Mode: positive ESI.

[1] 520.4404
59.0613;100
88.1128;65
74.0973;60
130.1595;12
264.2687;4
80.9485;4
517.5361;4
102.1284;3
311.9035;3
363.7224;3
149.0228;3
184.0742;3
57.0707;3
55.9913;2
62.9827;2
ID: By mass alone: 130.1595 C8H20N+, 88.1128 C5H14N+, 74.0973 C4H12N+, 59.0613 C2H7N2+. Observed at 1066 s.

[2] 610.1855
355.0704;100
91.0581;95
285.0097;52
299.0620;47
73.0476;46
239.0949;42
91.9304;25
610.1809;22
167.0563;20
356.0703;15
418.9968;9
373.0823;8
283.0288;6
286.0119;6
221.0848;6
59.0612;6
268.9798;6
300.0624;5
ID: Reads as siloxane background ion. (p = 0.95). Observed at 1052 s.

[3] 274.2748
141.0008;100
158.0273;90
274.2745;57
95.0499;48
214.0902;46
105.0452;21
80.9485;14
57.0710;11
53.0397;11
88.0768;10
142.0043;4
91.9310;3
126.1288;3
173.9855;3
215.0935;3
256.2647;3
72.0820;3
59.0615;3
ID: Composition C16H36NO2+; not identified further. Some main peaks are unassigned, so the spectrum may be mixed. Observed at 1051 s.

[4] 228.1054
228.1053;100 C11H18NO2S+ precursor
149.0235;38
186.0585;33 C8H12NO2S+ (loss of C3H6)
106.0657;26 C7H8N+
95.0862;25 C7H11+
109.1017;13 C8H13+
184.0999;11
175.1482;11
81.0708;11 C6H9+
67.0551;9 C5H7+
210.1853;9
83.0862;8 C6H11+
150.0269;6
91.9325;6
168.0477;5 C8H10NOS+ (loss of C3H8O)
69.0707;5 C5H9+
97.1016;3 C7H13+
93.0708;2 C7H9+
ID: Ion formula probably C11H18NO2S+. This spectrum alone may not be enough to confirm it. (p = 0.74). Observed at 1063 s.

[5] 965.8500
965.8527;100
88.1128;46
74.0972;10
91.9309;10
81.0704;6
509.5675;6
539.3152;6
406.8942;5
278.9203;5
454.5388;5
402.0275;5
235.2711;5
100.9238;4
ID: Composition C61H114NaO6+; not identified further. Another ion of the same compound would help confirm this. Observed at 1058 s.

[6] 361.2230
129.0186;100 C5H5O4+
185.0813;44 C9H13O4+
301.1416;24
259.1539;8 C13H23O5+
157.0132;7 C6H5O5+
91.9300;6
139.0031;4
111.0083;4
68.9980;4
57.0709;4
130.0219;3
186.0855;3
ID: [M+H]+ of C18H32O7; probably Tributyl citrate, CCCCOC(=O)CC(O)(CC(=O)OCCCC)C(=O)OCCCC or a near isomer. Likely class: Carboxylic acids and derivatives. (p = 0.89). Observed at 1050 s.
Ranked candidates for C18H32O7 [M+H]+: 40% Tributyl citrate, CCCCOC(=O)CC(O)(CC(=O)OCCCC)C(=O)OCCCC; 5% tris(2-methylpropyl) 2-hydroxypropane-1,2,3-tricarboxylate, CC(C)COC(=O)CC(O)(CC(=O)OCC(C)C)C(=O)OCC(C)C; 55% not listed

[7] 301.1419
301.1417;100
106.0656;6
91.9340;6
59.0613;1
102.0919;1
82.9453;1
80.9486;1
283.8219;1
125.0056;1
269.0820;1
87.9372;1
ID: By mass alone: 106.0656 C7H8N+, 59.0613 C2H7N2+. Observed at 1052 s.

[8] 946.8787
88.1128;100
647.5971;14 C42H79O4+
67.0551;14 C5H7+
81.0707;11 C6H9+
603.5351;11 C39H71O4+
95.0862;11 C7H11+
83.0862;10 C6H11+
673.6159;10 C44H81O4+
575.5031;9 C37H67O4+
649.6154;6 C42H81O4+
109.1017;5 C8H13+
71.0863;5 C5H11+
89.1159;5
97.1018;4 C7H13+
711.2017;4
69.0707;3
814.0627;3
722.6091;3
ID: Ion formula probably C60H116NO6+. Likely class: Glycerolipids. (p = 0.82). Observed at 1048 s.

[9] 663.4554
495.2678;100 C30H40O4P+
327.0776;58 C18H16O4P+
439.2048;52 C26H32O4P+
91.9332;41
383.1424;41 C22H24O4P+
607.3904;40 C38H56O4P+ (loss of C4H8)
663.4527;35 C42H64O4P+ precursor
551.3324;35 C34H48O4P+
59.0613;14
57.0708;10 C4H9+
605.6230;8
496.2720;8
214.0755;7
259.3204;7
73.0291;6
293.8866;6
168.8279;6
59.0502;6 C3H7O+
ID: [M+H]+ of C42H63O4P; probably Tris(2,4-di-tert-butylphenyl)phosphate, CC(C)(C)c1ccc(OP(=O)(Oc2ccc(C(C)(C)C)cc2C(C)(C)C)Oc2ccc(C(C)(C)C)cc2C(C)(C)C)c(C(C)(C)C)c1 or a near isomer. Likely class: Organic phosphoric acids and derivatives. (p = 0.75). Observed at 1069 s.
Ranked candidates for C42H63O4P [M+H]+: 43% Tris(2,4-di-tert-butylphenyl)phosphate, CC(C)(C)c1ccc(OP(=O)(Oc2ccc(C(C)(C)C)cc2C(C)(C)C)Oc2ccc(C(C)(C)C)cc2C(C)(C)C)c(C(C)(C)C)c1; 57% not listed

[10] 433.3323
71.0863;100 C5H11+
85.1019;68 C6H13+
149.0235;68 C8H5O3+
74.0973;55
57.0708;43 C4H9+
59.0613;32
91.9290;15
88.1126;13
91.9345;12
80.9489;9
345.4002;8
365.4041;8
78.9302;6
ID: [M+H]+ of C27H44O4; a weak lead is CCCCCCCCCCOC(=O)c1ccccc1C(=O)OCCC(C)CC(C)(C)C or something close to it. Likely class: Benzene and substituted derivatives. This scan alone may not settle the call. (p = 0.52). Observed at 1066 s.

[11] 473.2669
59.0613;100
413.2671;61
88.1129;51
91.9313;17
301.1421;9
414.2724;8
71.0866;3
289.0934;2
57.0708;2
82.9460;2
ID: By mass alone: 88.1129 C5H14N+, 59.0613 C2H7N2+. Observed at 1052 s.

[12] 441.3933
59.0613;100
71.0864;33 C5H11+
57.0708;28 C4H9+
147.0654;28 C6H11O4+
111.0446;25 C6H7O2+
101.0604;25 C5H9O2+
129.0553;23 C6H9O3+
85.1019;19 C6H13+
88.1128;18
241.1808;4 C14H25O3+
311.2593;4 C19H35O3+
91.9339;4
263.8634;3
388.1859;3
244.9956;3
87.0448;3
91.9289;3
99.1175;3
ID: C27H53O4+; most likely C27H52O4 as [M+H]+. No structure assigned. Likely class: Fatty Acyls. (p = 0.90). Observed at 1045 s.
Ranked candidates for C27H52O4 [M+H]+: 14% CCCCCCCCCCCCCOC(=O)CCCCC(=O)OCCCCCCCC (in silico); 86% not listed

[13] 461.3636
102.1284;100
85.1018;98 C6H13+
149.0235;76 C8H5O3+
71.0864;73 C5H11+
57.0708;60 C4H9+
59.0613;53
445.1216;8
359.0325;8
99.1174;7 C7H15+
80.9485;7
413.6794;6
387.1001;6
91.9317;5
268.9226;5
250.1612;5
119.9742;5
122.9830;5
94.9784;5
ID: C29H49O4+; most likely C29H48O4 as [M+H]+. No structure assigned. (p = 0.87). Observed at 1060 s.

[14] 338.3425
59.0613;100
338.3431;75 C22H44NO+ precursor
83.0863;41 C6H11+
60.0817;35 C3H10N+
91.9290;34
97.1023;31 C7H13+
69.0711;29 C5H9+
95.0864;23 C7H11+
71.0865;21 C5H11+
321.3159;20 C22H41O+ (loss of NH3)
91.9351;14
57.0710;12 C4H9+
135.1181;9 C10H15+
109.1018;9 C8H13+
303.3054;8 C22H39+ (loss of H2O + NH3)
81.0707;8 C6H9+
103.0761;8
111.1173;7 C8H15+
ID: C22H44NO+; most likely C22H43NO as [M+H]+. No structure assigned. (p = 0.80). Observed at 1059 s.

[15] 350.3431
350.3418;100 C23H44NO+ precursor
86.0972;33 C5H12N+
91.9309;27
112.0763;25 C6H10NO+
59.0613;19
69.0708;13 C5H9+
62.9827;8
88.1129;5 C5H14N+
80.9488;4
232.9807;4
89.9113;4
265.8051;3
154.9658;3
90.0979;3
ID: C23H44NO+; most likely C23H43NO as [M+H]+. No structure assigned. Likely class: Piperidines. (p = 0.86). Observed at 1051 s.

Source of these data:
Species: Homo sapiens
MS platform: Q-Exactive
Preparation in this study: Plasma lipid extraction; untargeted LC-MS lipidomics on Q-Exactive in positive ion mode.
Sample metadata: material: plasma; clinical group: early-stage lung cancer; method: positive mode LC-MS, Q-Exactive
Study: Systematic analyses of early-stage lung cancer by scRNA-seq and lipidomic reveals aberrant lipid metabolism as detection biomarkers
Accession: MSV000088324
